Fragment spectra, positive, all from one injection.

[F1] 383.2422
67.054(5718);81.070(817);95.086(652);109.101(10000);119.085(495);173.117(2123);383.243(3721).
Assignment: Ion formula probably C21H35O6+. Another ion of the same compound would help confirm this. Retention 5.5 min.
Peaks: 67.054: C5H7+ | 81.070: C6H9+ | 95.086: C7H11+ | 109.101: C8H13+ | 119.085: C9H11+ | 173.117: C9H17O3+ | 383.243: C21H35O6+ precursor

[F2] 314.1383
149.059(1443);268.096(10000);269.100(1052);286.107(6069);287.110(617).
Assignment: Likely Coumarin 314, CCOC(=O)c1cc2cc3c4c(c2oc1=O)CCCN4CCC3 (C18H19NO4, [M+H]+). Likely class: Coumarins and derivatives. Retention 5.5 min.
Peaks: 149.059: C9H9O2+ | 268.096: C16H14NO3+ | 286.107: C16H16NO4+
Candidates for C18H19NO4 [M+H]+, with the chance of each: Coumarin 314, CCOC(=O)c1cc2cc3c4c(c2oc1=O)CCCN4CCC3 79% | other 21%

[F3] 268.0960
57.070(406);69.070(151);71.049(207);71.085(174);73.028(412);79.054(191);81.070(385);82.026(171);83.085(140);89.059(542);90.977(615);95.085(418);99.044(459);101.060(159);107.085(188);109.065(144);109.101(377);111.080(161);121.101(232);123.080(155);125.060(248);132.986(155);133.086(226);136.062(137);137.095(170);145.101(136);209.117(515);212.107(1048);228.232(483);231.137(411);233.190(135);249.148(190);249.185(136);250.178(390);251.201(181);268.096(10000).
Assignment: Ion formula probably C16H14NO3+. This scan alone may not settle the call. Retention 5.5 min.

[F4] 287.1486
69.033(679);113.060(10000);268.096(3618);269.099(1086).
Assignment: Tentatively C=C(C)C(=O)OCCOCCOCCOC(=O)C(=C)C (C14H22O6, [M+H]+). Likely class: Carboxylic acids and derivatives. Retention 5.6 min.
Peaks: 69.033: C4H5O+ | 113.060: C6H9O2+
Candidates for C14H22O6 [M+H]+, with the chance of each: C=C(C)C(=O)OCCOCCOCCOC(=O)C(=C)C 53% | other 47%

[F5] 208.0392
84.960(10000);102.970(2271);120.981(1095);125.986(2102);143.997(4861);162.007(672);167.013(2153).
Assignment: Probably not a sample metabolite as such: calcium adduct ion, CaC7H10N3O2+. Retention 5.6 min.

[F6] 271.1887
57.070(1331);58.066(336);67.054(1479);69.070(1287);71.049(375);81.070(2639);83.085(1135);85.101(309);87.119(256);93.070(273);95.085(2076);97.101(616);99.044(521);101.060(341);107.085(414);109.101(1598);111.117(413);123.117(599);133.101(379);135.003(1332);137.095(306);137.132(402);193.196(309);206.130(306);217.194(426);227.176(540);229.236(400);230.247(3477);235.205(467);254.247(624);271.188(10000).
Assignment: By mass alone: 137.132 C10H17+, 123.117 C9H15+, 111.117 C8H15+, 109.101 C8H13+, 107.085 C8H11+, 101.060 C5H9O2+, 99.044 C5H7O2+, 97.101 C7H13+, 95.085 C7H11+, 93.070 C7H9+, 85.101 C6H13+, 83.085 C6H11+, 81.070 C6H9+, 71.049 C4H7O+, 69.070 C5H9+, 67.054 C5H7+, 58.066 C3H8N+, 57.070 C4H9+. Formula: undetermined. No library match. Retention 5.6 min.

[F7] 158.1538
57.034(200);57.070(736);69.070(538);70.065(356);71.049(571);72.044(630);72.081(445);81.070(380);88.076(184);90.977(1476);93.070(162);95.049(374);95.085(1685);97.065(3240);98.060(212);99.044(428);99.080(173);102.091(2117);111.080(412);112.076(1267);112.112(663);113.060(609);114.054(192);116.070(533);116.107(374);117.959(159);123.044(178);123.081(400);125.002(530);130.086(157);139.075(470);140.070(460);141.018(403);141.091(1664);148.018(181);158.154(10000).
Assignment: Ion C9H20NO+, likely [M+H]+ of C9H19NO; structure open. Retention 5.7 min.

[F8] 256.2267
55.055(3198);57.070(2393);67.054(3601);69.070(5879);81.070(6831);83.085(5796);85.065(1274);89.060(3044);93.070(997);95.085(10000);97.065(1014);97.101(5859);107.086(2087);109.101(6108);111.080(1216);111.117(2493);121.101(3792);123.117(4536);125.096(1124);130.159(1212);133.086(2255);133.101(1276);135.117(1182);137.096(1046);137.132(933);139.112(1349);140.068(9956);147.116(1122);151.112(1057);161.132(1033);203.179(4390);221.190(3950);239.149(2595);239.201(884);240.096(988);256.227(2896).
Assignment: Ion C15H30NO2+, likely [M+NH4]+ of C15H26O2; structure open. Retention 5.7 min.
Peaks: 55.055: C4H7+ | 57.070: C4H9+ | 67.054: C5H7+ | 69.070: C5H9+ | 81.070: C6H9+ | 83.085: C6H11+ | 85.065: C5H9O+ | 93.070: C7H9+ | 95.085: C7H11+ | 97.065: C6H9O+ | 97.101: C7H13+ | 107.086: C8H11+ | 109.101: C8H13+ | 111.080: C7H11O+ | 111.117: C8H15+ | 121.101: C9H13+ | 123.117: C9H15+ | 125.096: C8H13O+ | 133.101: C10H13+ | 135.117: C10H15+ | 137.096: C9H13O+ | 137.132: C10H17+ | 139.112: C9H15O+ | 161.132: C12H17+ | 203.179: C15H23+ | 221.190: C15H25O+ | 239.201: C15H27O2+ | 256.227: C15H30NO2+ precursor

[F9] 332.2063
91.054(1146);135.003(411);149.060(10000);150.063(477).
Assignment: Ion formula probably C16H30NO6+. The call may need more than this one scan. Retention 5.7 min.
Peaks: 91.054: C7H7+ | 149.060: C9H9O2+

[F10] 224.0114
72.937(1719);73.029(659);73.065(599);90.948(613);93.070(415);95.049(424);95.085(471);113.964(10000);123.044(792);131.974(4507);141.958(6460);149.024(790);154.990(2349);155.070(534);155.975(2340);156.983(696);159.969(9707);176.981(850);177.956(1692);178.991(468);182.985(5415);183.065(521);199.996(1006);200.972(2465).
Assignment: Reads as inorganic or metal-containing ion. Retention 5.7 min.

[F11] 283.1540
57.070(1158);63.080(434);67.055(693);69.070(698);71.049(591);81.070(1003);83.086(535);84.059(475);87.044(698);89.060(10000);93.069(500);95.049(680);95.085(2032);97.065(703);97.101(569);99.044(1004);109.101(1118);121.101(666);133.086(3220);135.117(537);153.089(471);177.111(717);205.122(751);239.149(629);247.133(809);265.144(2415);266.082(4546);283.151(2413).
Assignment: Ion C15H23O5+, likely [M+H]+ of C15H22O5; structure open. Retention 5.7 min.
Peaks: 57.070: C4H9+ | 67.055: C5H7+ | 69.070: C5H9+ | 71.049: C4H7O+ | 81.070: C6H9+ | 83.086: C6H11+ | 87.044: C4H7O2+ | 89.060: C4H9O2+ | 93.069: C7H9+ | 95.049: C6H7O+ | 95.085: C7H11+ | 97.065: C6H9O+ | 97.101: C7H13+ | 99.044: C5H7O2+ | 109.101: C8H13+ | 121.101: C9H13+ | 133.086: C6H13O3+ | 135.117: C10H15+ | 177.111: C8H17O4+ | 205.122: C13H17O2+ | 247.133: C15H19O3+ | 265.144: C15H21O4+ | 283.151: C15H23O5+ precursor

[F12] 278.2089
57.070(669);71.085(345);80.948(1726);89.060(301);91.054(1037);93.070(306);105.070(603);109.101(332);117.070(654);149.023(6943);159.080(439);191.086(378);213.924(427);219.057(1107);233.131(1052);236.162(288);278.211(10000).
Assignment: By mass alone: 57.070 C4H9+. Formula: undetermined. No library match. Retention 5.7 min.

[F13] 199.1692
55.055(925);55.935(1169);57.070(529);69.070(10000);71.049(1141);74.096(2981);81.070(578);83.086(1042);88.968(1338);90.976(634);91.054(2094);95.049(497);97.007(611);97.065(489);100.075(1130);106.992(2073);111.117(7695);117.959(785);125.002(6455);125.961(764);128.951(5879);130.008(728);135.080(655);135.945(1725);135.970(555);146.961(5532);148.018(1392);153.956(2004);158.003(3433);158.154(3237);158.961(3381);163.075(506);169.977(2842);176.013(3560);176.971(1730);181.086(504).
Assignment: Tentatively Citronellyl acetate, CC(=O)OCCC(C)CCC=C(C)C (C12H22O2, [M+H]+). Much of the strong signal is not assigned to this ion. Retention 5.7 min.

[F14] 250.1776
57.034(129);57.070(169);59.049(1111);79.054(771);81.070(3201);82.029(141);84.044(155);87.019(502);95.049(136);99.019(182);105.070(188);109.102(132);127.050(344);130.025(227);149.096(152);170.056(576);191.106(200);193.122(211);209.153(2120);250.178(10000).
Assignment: Tentatively 13-aminotridec-8-enoic acid, NCCCCC=CCCCCCCC(=O)O or a related isomer (C13H25NO2, [M+Na]+). Likely class: Fatty Acyls. Another ion of the same compound would help confirm this. Retention 5.7 min.
Peaks: 57.034: C3H5O+ | 57.070: C4H9+ | 59.049: C3H7O+ | 79.054: C6H7+ | 81.070: C6H9+ | 82.029: C4H4NO+ | 84.044: C4H6NO+ | 95.049: C6H7O+ | 105.070: C8H9+ | 109.102: C8H13+ | 149.096: C10H13O+ | 209.153: C13H21O2+ | 250.178: C13H25NNaO2+ precursor

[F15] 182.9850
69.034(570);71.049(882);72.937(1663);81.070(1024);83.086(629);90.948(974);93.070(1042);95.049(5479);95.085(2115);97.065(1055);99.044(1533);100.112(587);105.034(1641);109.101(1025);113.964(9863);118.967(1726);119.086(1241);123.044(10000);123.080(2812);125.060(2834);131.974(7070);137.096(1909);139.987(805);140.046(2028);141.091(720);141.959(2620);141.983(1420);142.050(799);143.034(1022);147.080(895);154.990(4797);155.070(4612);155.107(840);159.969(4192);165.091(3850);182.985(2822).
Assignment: Probably not a sample metabolite as such: iron adduct ion, FeC5H7N2O2+. This scan alone may not settle the call. Retention 5.8 min.

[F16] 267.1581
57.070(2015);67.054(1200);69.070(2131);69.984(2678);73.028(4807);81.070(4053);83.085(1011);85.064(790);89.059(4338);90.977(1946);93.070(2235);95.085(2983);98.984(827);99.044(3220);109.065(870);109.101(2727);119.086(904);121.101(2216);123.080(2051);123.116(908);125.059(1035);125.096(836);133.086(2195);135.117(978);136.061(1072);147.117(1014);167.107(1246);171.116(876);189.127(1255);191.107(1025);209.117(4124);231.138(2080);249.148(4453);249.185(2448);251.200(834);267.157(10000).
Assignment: Neutral losses: H2O to 249.148, C5H8O4 to 135.117, C6H10O4 to 121.101. Ranked ion formulas (unconfirmed): C15H23O4+ (86% of fragment height). Under C15H23O4+: fragments: 249.148 C15H21O3+, 231.138 C15H19O2+, 209.117 C12H17O3+, 191.107 C12H15O2+, 189.127 C13H17O+, 171.116 C13H15+, 167.107 C10H15O2+, 147.117 C11H15+, 135.117 C10H15+, 125.096 C8H13O+, 125.059 C7H9O2+, 123.116 C9H15+, 123.080 C8H11O+, 121.101 C9H13+, 119.086 C9H11+, 109.101 C8H13+, 109.065 C7H9O+, 99.044 C5H7O2+, 95.085 C7H11+, 93.070 C7H9+, 85.064 C5H9O+, 83.085 C6H11+, 81.070 C6H9+, 73.028 C3H5O2+, 69.070 C5H9+, 67.054 C5H7+, 57.070 C4H9+. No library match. Retention 5.8 min.

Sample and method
Instrument: Q Exactive
Study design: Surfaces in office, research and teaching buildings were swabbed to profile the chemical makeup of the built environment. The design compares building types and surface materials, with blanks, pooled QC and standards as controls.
Run details: method: C18 positive ESI Q Exactive Plus; run type: blank
Study: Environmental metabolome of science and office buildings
